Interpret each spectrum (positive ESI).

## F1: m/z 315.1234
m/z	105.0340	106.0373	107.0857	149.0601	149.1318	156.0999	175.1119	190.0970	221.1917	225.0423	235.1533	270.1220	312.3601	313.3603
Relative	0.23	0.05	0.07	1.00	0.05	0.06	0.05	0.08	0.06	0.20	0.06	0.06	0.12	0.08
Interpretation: Likely Diethylene glycol dibenzoate, O=C(OCCOCCOC(=O)c1ccccc1)c1ccccc1 (C18H18O5, [M+H]+). Confidence 0.81. Elutes at 10.6 min.
Peak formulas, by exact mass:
m/z 105.0340 C7H5O+ benzoyl
m/z 107.0857 C8H11+
m/z 149.0601 C9H9O2+ (*CCOC(=O)c1ccccc1)
m/z 175.1119 C12H15O+
Candidates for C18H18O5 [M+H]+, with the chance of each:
Diethylene glycol dibenzoate, O=C(OCCOCCOC(=O)c1ccccc1)c1ccccc1: 0.81
not listed: 0.19

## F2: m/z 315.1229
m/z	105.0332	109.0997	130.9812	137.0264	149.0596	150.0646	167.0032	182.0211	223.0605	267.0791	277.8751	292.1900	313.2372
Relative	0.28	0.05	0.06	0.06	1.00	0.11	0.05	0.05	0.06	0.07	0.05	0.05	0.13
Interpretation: Likely Diethylene glycol dibenzoate, O=C(OCCOCCOC(=O)c1ccccc1)c1ccccc1 or a close isomer (C18H18O5, [M+H]+). Confidence 0.86. Elutes at 9.6 min.
Peak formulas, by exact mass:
m/z 105.0332 C7H5O+
m/z 109.0997 C8H13+
m/z 149.0596 C9H9O2+
m/z 223.0605 C11H11O5+ loss of C7H8
Candidates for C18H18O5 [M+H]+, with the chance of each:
Diethylene glycol dibenzoate, O=C(OCCOCCOC(=O)c1ccccc1)c1ccccc1: 0.41
not listed: 0.59

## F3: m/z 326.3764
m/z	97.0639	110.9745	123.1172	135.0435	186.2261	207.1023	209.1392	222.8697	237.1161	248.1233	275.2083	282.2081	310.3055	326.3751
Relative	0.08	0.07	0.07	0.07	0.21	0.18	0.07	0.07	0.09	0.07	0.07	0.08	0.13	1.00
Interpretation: Best ion formula, uncertain: C22H48N+. A better scan would help confirm this. Elutes at 10.3 min.

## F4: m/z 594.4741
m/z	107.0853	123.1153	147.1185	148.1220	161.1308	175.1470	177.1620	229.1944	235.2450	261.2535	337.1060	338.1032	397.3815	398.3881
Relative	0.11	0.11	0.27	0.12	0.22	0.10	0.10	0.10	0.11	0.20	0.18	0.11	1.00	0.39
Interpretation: C35H64NO6+; most likely C35H60O6 as [M+NH4]+. No structure assigned. Likely class: Steroids and steroid derivatives. Confidence 0.73. Elutes at 10.8 min.
Peak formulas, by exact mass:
m/z 107.0853 C8H11+
m/z 123.1153 C9H15+
m/z 147.1185 C11H15+
m/z 161.1308 C12H17+
m/z 175.1470 C13H19+
m/z 177.1620 C13H21+
m/z 229.1944 C17H25+
m/z 397.3815 C29H49+

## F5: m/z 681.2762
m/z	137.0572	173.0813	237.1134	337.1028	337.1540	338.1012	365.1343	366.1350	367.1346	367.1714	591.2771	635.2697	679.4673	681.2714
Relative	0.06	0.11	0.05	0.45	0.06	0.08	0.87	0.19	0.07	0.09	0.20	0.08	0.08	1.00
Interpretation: Candidate ion formulas, none certain: C34H41N4O11+ (score 0.21, explains 85%). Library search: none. Elutes at 10.8 min.

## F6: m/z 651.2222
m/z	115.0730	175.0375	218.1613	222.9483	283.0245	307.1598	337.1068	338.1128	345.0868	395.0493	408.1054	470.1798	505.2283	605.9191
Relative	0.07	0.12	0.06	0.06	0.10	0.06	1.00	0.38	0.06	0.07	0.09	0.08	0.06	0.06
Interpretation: Likely Diethylene glycol dibenzoate, O=C(OCCOCCOC(=O)c1ccccc1)c1ccccc1 (C18H18O5, [2M+Na]+). This ion alone may not settle the call. Confidence 0.79. Elutes at 9.6 min.
Peak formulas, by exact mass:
m/z 345.0868 C23H14NaO2+
m/z 395.0493 C22H12NaO6+

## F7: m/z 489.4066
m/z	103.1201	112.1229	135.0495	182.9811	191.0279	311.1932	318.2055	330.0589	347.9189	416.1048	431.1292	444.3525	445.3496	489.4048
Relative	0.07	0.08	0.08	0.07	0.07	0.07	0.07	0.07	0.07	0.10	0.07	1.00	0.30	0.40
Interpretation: Best ion formula, uncertain: C30H53N2O3+. Confidence 0.51. Elutes at 9.4 min.
Peak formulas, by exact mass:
m/z 318.2055 C19H28NO3+
m/z 444.3525 C28H46NO3+ loss of C2H7N
m/z 489.4048 C30H53N2O3+ (precursor)

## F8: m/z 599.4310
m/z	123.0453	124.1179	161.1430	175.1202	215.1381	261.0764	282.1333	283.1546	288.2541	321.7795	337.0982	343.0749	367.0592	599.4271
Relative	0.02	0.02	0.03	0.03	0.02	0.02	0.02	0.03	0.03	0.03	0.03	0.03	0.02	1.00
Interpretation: Best ion formula, uncertain: C35H60NaO6+. This ion alone may not settle the call. Elutes at 10.7 min.

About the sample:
Study organism: Colostethus panamansis
Mass spectrometer: maXis
Study design: Bacterial isolates cultured from the skin of Panamanian rocket frogs were extracted and profiled by LC-MS/MS to map metabolites onto a 3D frog model. Isolates come from dorsal and ventral body regions of four frogs. Controls include an R2A medium blank and pure compounds.
Sample metadata: extract: ethyl acetate; setting: ventral skin; medium: R2A broth
Project: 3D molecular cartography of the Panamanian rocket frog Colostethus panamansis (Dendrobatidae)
